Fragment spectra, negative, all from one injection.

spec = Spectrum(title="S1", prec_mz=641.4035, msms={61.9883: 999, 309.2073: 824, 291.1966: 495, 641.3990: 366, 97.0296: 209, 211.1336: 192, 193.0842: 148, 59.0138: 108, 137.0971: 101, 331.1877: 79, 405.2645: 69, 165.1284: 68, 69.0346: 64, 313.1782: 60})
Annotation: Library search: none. No formula scored well. By mass alone: 137.0971 C9H13O-, 97.0296 C5H5O2-, 69.0346 C4H5O-, 59.0138 C2H3O2-. Collision energy 27.5.

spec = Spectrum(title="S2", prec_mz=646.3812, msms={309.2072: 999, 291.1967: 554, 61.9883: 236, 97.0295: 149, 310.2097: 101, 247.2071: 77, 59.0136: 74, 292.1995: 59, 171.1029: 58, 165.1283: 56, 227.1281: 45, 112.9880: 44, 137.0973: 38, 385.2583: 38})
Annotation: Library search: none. No formula scored well. By mass alone: 171.1029 C9H15O3-, 97.0295 C5H5O2-, 59.0136 C2H3O2-. Collision energy 27.5.

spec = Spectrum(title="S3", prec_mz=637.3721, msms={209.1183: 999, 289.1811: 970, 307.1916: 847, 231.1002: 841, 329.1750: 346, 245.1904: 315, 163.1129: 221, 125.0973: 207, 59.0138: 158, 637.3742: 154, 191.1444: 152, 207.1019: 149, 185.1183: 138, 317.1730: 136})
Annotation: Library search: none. No formula scored well. By mass alone: 163.1129 C11H15O-, 125.0973 C8H13O-, 59.0138 C2H3O2-. Collision energy 27.5.

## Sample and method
Source given for the study: Pterocarpus macrocarpus
Instrument: Q Exactive
Title: Reference metabolome of Pterocarpus macrocarpus, several tissues, redundant spectra removed
